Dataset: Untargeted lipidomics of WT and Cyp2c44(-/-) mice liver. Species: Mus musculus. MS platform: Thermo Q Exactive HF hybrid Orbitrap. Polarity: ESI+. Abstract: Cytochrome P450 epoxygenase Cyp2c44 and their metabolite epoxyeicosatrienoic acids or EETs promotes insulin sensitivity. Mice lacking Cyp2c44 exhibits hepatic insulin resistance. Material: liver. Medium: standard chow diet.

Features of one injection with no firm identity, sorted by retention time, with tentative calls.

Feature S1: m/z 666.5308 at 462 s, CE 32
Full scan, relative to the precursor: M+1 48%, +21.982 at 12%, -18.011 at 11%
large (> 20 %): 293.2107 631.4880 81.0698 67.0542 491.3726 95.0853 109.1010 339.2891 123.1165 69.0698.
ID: Best ion formula, uncertain: C39H72NO7+. Estimated probability 0.71.
Peaks: 67.0542 C5H7+ | 69.0698 C5H9+ | 81.0698 C6H9+ | 95.0853 C7H11+ | 109.1010 C8H13+ | 293.2107 C18H29O3+ | 339.2891 C21H39O3+ | 491.3726 C30H51O5+ | 631.4880 C39H67O6+ loss of H2O + NH3

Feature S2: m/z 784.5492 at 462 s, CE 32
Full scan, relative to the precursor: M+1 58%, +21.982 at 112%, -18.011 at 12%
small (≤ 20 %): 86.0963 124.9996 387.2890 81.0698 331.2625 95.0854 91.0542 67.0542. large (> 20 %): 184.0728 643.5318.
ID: Best ion formula, uncertain: C43H79NO9P+. Estimated probability 0.86.
Peaks: 67.0542 C5H7+ | 81.0698 C6H9+ | 86.0963 C5H12N+ | 91.0542 C7H7+ | 95.0854 C7H11+ | 124.9996 C2H6O4P+ | 184.0728 C5H15NO4P+ | 331.2625 C22H35O2+ | 387.2890 C25H39O3+ | 643.5318 C41H71O5+

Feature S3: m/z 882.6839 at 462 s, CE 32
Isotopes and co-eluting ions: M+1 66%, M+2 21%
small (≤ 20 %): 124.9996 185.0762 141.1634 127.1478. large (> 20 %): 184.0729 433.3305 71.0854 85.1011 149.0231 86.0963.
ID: Low-mass fragments fit 86.0963 C5H12N+, 85.1011 C6H13+, 71.0854 C5H11+.

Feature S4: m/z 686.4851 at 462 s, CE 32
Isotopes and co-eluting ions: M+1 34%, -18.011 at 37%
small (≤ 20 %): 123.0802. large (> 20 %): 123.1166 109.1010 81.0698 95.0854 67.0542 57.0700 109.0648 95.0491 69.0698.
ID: Candidate ion formulas, none certain: C37H68NO10+ 0.43. Low-mass fragments fit 109.1010 C8H13+, 95.0854 C7H11+, 81.0698 C6H9+, 69.0698 C5H9+, 67.0542 C5H7+, 57.0700 C4H9+.

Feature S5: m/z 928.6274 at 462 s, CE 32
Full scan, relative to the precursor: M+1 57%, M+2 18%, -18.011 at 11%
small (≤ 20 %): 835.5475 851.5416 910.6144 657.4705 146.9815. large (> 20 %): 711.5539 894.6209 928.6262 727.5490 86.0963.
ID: Precursor loses H2O to 910.6144. Low-mass fragments fit 86.0963 C5H12N+.

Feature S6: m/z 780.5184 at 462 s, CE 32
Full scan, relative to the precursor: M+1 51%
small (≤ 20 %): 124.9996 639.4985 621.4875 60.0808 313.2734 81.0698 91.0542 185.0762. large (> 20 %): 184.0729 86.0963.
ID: Best ion formula, uncertain: C43H75NO9P+. This ion alone may not settle the call. Estimated probability 0.87.
Peaks: 60.0808 C3H10N+ | 86.0963 C5H12N+ | 124.9996 C2H6O4P+ | 184.0729 C5H15NO4P+ | 639.4985 C41H67O5+

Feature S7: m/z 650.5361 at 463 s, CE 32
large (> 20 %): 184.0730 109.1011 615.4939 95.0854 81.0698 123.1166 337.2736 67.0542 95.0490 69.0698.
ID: Low-mass fragments fit 109.1011 C8H13+, 95.0854 C7H11+, 81.0698 C6H9+, 69.0698 C5H9+, 67.0542 C5H7+. The spectrum may be mixed.

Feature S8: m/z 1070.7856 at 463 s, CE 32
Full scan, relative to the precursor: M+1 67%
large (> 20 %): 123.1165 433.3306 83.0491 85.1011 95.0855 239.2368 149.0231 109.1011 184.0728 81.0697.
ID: Low-mass fragments fit 109.1011 C8H13+, 95.0855 C7H11+, 85.1011 C6H13+, 81.0697 C6H9+.

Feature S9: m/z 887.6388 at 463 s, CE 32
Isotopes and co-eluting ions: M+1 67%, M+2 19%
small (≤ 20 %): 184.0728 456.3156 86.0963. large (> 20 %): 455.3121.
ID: Tentatively 2-O-(8-methylnonyl) 1-O-nonyl benzene-1,2-dicarboxylate, CCCCCCCCCOC(=O)c1ccccc1C(=O)OCCCCCCCC(C)C or a related isomer (C27H44O4, [2M+Na]+). This ion alone may not settle the call. Estimated probability 0.51.

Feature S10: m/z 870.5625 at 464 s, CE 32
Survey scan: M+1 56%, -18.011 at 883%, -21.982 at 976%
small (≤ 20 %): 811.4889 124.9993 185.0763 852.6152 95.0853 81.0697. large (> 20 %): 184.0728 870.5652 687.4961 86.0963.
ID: Best ion formula, uncertain: C48H82NNaO9P+. Estimated probability 0.58.
Peaks: 81.0697 C6H9+ | 86.0963 C5H12N+ | 95.0853 C7H11+ | 811.4889 C45H73NaO9P+ loss of C3H9N | 870.5652 C48H82NNaO9P+ (precursor)

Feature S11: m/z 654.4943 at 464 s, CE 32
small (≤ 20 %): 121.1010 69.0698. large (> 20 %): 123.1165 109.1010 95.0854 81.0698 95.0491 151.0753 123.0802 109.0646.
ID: Ion C37H68NO8+, likely [M+NH4]+ of C37H64O8; structure open. Estimated probability 0.80. The spectrum may be mixed.
Peaks: 69.0698 C5H9+ | 81.0698 C6H9+ | 95.0491 C6H7O+ | 95.0854 C7H11+ | 109.0646 C7H9O+ | 109.1010 C8H13+ | 151.0753 C9H11O2+

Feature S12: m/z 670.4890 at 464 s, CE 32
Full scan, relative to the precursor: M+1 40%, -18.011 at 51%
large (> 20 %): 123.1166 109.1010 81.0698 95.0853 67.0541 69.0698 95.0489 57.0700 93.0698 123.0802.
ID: Candidate ion formulas, none certain: C37H68NO9+ 0.57. Assuming C37H68NO9+: fragments: 109.1010 C8H13+, 95.0853 C7H11+, 95.0489 C6H7O+, 93.0698 C7H9+, 81.0698 C6H9+, 69.0698 C5H9+, 67.0541 C5H7+, 57.0700 C4H9+.

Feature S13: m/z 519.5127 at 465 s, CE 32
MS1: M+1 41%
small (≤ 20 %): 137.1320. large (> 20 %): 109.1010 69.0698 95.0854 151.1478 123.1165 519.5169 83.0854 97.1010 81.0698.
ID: Candidate ion formulas, none certain: C35H67O2+ 0.77. Assuming C35H67O2+: fragment formulas: 151.1478 C11H19+, 137.1320 C10H17+, 109.1010 C8H13+, 97.1010 C7H13+, 95.0854 C7H11+, 83.0854 C6H11+, 81.0698 C6H9+, 69.0698 C5H9+.

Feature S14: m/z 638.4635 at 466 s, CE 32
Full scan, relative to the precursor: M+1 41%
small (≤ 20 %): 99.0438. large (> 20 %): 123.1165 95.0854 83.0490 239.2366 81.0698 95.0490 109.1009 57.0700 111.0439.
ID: Ion C36H64NO8+, likely [M+NH4]+ of C36H60O8; structure open. Estimated probability 0.83.
Peaks: 57.0700 C4H9+ | 81.0698 C6H9+ | 83.0490 C5H7O+ | 95.0490 C6H7O+ | 95.0854 C7H11+ | 99.0438 C5H7O2+ | 109.1009 C8H13+ | 111.0439 C6H7O2+ | 239.2366 C16H31O+

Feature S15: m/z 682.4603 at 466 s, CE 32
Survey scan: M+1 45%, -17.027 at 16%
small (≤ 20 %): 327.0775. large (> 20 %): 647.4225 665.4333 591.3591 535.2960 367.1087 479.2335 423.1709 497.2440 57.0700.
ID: Precursor loses NH3 to 665.4333, H2O + NH3 to 647.4225. Low-mass fragments fit 57.0700 C4H9+.

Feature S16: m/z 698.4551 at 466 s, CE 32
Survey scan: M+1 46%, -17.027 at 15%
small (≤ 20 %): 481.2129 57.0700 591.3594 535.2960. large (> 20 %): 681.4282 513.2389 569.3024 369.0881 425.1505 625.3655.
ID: Precursor loses NH3 to 681.4282. Low-mass fragments fit 57.0700 C4H9+.

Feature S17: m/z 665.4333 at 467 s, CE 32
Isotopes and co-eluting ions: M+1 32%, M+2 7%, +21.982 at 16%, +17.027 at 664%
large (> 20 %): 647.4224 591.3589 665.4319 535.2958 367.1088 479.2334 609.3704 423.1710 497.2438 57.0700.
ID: Candidate ion formulas, none certain: C41H62O5P+ 0.16; C31H61N4O11+ 0.14. Precursor loses H2O to 647.4224, C4H8 to 609.3704. Low-mass fragments fit 57.0700 C4H9+.

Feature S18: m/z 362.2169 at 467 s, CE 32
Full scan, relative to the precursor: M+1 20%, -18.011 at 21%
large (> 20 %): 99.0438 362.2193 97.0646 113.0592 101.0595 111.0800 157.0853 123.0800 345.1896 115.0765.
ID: Ion C17H32NO7+, likely [M+NH4]+ of C17H28O7; structure open. This scan alone may not settle the call. Estimated probability 0.81.
Peaks: 97.0646 C6H9O+ | 99.0438 C5H7O2+ | 101.0595 C5H9O2+ | 111.0800 C7H11O+ | 113.0592 C6H9O2+ | 157.0853 C8H13O3+ | 345.1896 C17H29O7+ loss of NH3 | 362.2193 C17H32NO7+ (precursor)

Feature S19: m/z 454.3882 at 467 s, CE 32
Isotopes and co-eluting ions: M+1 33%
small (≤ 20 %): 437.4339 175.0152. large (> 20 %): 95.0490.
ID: Candidate ion formulas, none certain: C27H52NO4+ 0.65.

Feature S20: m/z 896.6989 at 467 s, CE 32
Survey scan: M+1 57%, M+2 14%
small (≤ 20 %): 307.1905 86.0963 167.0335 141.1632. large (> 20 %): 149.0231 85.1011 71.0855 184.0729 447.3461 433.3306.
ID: Low-mass fragments fit 141.1632 C10H21+, 86.0963 C5H12N+, 85.1011 C6H13+, 71.0855 C5H11+.

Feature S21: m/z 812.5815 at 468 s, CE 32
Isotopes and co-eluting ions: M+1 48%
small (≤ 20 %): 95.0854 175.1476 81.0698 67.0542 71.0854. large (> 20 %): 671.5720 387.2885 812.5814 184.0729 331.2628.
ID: Likely the lipid PE 40:4;O (C45H82NO9P, [M+H]+). Estimated probability 0.84.
Peaks: 67.0542 C5H7+ | 71.0854 C5H11+ | 81.0698 C6H9+ | 95.0854 C7H11+ | 175.1476 C13H19+ | 184.0729 C5H15NO4P+ | 331.2628 C22H35O2+ | 387.2885 C25H39O3+ | 671.5720 C40H80O5P+ | 812.5814 C45H83NO9P+ (precursor)

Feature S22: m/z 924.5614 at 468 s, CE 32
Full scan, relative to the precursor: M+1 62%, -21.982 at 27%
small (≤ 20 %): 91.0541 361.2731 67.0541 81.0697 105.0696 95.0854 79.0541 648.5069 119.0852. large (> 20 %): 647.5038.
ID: Best ion formula, uncertain: C47H84NNaO13P+. This ion alone may not settle the call. Estimated probability 0.90.
Peaks: 67.0541 C5H7+ | 79.0541 C6H7+ | 81.0697 C6H9+ | 91.0541 C7H7+ | 95.0854 C7H11+ | 105.0696 C8H9+ | 119.0852 C9H11+

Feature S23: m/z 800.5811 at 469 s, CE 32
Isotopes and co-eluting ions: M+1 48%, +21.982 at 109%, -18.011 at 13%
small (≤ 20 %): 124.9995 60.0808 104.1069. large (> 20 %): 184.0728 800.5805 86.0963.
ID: Best ion formula, uncertain: C44H83NO9P+. Estimated probability 0.88.
Peaks: 60.0808 C3H10N+ | 86.0963 C5H12N+ | 124.9995 C2H6O4P+ | 184.0728 C5H15NO4P+ | 800.5805 C44H83NO9P+ (precursor)

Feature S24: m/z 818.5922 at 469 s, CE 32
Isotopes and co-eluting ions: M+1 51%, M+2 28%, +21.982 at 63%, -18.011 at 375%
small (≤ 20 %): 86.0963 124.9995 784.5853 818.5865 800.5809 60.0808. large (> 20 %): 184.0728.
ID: Tentatively the lipid PC 36:2;O2 (C44H84NO10P, [M+H]+). Estimated probability 0.67.
Peaks: 86.0963 C5H12N+ | 124.9995 C2H6O4P+ | 184.0728 C5H15NO4P+ | 800.5809 C44H83NO9P+ loss of H2O | 818.5865 C44H85NO10P+ (precursor)

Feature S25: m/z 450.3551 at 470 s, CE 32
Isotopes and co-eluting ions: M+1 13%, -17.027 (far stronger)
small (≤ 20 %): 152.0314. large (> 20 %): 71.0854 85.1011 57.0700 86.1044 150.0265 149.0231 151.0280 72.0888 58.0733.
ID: Best ion formula, uncertain: C27H48NO4+. This ion alone may not settle the call. Estimated probability 0.80.
Peaks: 57.0700 C4H9+ | 71.0854 C5H11+ | 85.1011 C6H13+ | 149.0231 C8H5O3+

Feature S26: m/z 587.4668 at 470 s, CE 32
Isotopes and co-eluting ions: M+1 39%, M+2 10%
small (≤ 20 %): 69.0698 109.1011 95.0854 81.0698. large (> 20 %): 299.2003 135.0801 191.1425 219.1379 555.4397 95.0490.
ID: Ion C37H63O5+, likely [M+H]+ of C37H62O5; structure open. Estimated probability 0.88.
Peaks: 69.0698 C5H9+ | 81.0698 C6H9+ | 95.0490 C6H7O+ | 95.0854 C7H11+ | 109.1011 C8H13+ | 135.0801 C9H11O+ | 191.1425 C13H19O+ | 219.1379 C14H19O2+ | 299.2003 C20H27O2+ | 555.4397 C36H59O4+ loss of CH4O

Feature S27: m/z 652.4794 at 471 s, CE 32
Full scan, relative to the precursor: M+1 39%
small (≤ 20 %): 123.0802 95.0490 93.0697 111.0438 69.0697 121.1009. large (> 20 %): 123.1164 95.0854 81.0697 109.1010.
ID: Best ion formula, uncertain: C37H66NO8+. Estimated probability 0.69.
Peaks: 69.0697 C5H9+ | 81.0697 C6H9+ | 93.0697 C7H9+ | 95.0490 C6H7O+ | 95.0854 C7H11+ | 109.1010 C8H13+ | 111.0438 C6H7O2+

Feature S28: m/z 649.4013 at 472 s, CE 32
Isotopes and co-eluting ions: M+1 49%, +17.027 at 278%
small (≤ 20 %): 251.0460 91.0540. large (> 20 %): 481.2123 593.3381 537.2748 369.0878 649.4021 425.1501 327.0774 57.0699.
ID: Best ion formula, uncertain: C40H58O5P+. This ion alone may not settle the call. Estimated probability 0.62.
Peaks: 57.0699 C4H9+ | 91.0540 C7H7+ | 251.0460 C12H12O4P+ | 327.0774 C18H16O4P+ | 369.0878 C20H18O5P+ | 425.1501 C24H26O5P+ | 481.2123 C28H34O5P+ | 537.2748 C32H42O5P+ | 593.3381 C36H50O5P+ loss of C4H8 | 649.4021 C40H58O5P+ (precursor)

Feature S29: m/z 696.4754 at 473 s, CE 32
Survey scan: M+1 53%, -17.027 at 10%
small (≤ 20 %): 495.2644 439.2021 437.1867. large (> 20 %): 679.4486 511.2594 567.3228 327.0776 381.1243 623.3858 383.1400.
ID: Best ion formula, uncertain: C42H67NO5P+. Estimated probability 0.62.
Peaks: 327.0776 C18H16O4P+ | 383.1400 C22H24O4P+ | 439.2021 C26H32O4P+ | 495.2644 C30H40O4P+ | 511.2594 C30H40O5P+ | 567.3228 C34H48O5P+ | 623.3858 C38H56O5P+ loss of C4H11N | 679.4486 C42H64O5P+ loss of NH3

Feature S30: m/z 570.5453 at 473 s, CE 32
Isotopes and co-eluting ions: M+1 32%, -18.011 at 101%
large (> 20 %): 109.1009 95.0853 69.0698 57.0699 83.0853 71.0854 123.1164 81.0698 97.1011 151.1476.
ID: Candidate ion formulas, none certain: C35H72NO4+ 0.83. The first would be C35H68O4 as [M+NH4]+. Assuming C35H72NO4+: assigned ions: 151.1476 C11H19+, 109.1009 C8H13+, 97.1011 C7H13+, 95.0853 C7H11+, 83.0853 C6H11+, 81.0698 C6H9+, 71.0854 C5H11+, 69.0698 C5H9+, 57.0699 C4H9+.

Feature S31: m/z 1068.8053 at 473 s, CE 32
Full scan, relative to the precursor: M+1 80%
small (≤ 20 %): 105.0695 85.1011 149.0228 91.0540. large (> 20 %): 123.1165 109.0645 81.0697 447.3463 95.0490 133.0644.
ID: Low-mass fragments fit 105.0695 C8H9+, 91.0540 C7H7+, 85.1011 C6H13+, 81.0697 C6H9+.

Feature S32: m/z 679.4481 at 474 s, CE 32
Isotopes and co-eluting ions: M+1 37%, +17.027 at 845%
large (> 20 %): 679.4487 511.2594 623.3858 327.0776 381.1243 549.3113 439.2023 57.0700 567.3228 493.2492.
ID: Ion C42H64O5P+, likely [M+H]+ of C42H63O5P; structure open. Estimated probability 0.90.
Peaks: 57.0700 C4H9+ | 327.0776 C18H16O4P+ | 381.1243 C22H22O4P+ | 439.2023 C26H32O4P+ | 493.2492 C30H38O4P+ | 511.2594 C30H40O5P+ | 549.3113 C34H46O4P+ | 567.3228 C34H48O5P+ | 623.3858 C38H56O5P+ loss of C4H8 | 679.4487 C42H64O5P+ (precursor)
Candidates for C42H63O5P [M+H]+, with the chance of each: 0.08 CC(C)(C)c1ccc(OP(=O)(Oc2ccc(C(C)(C)C)cc2C(C)(C)C)Oc2ccc(C(C)(C)CO)cc2C(C)(C)C)c(C(C)(C)C)c1 (in silico) | 0.04 CC(C)(C)c1ccc(OP(=O)(Oc2ccc(C(C)(C)C)cc2C(C)(C)C)Oc2ccc(C(C)(C)C)cc2C(C)(C)CO)c(C(C)(C)C)c1 (in silico) | 0.88 other

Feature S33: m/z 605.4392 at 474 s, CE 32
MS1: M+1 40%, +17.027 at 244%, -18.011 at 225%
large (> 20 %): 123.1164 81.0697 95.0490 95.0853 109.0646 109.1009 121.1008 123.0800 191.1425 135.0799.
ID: Best ion formula, uncertain: C36H61O7+. This ion alone may not settle the call. Estimated probability 0.83.
Peaks: 81.0697 C6H9+ | 95.0490 C6H7O+ | 95.0853 C7H11+ | 109.0646 C7H9O+ | 109.1009 C8H13+ | 135.0799 C9H11O+ | 191.1425 C13H19O+

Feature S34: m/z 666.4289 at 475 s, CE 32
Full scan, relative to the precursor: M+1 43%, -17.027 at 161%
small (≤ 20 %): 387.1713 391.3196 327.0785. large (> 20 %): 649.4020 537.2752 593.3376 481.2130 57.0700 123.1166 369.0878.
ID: Ion C40H61NO5P+, likely [M+NH4]+ of C40H57O5P; structure open. Estimated probability 0.71.
Peaks: 57.0700 C4H9+ | 369.0878 C20H18O5P+ | 387.1713 C22H28O4P+ | 481.2130 C28H34O5P+ | 537.2752 C32H42O5P+ | 593.3376 C36H50O5P+ loss of C4H11N | 649.4020 C40H58O5P+ loss of NH3
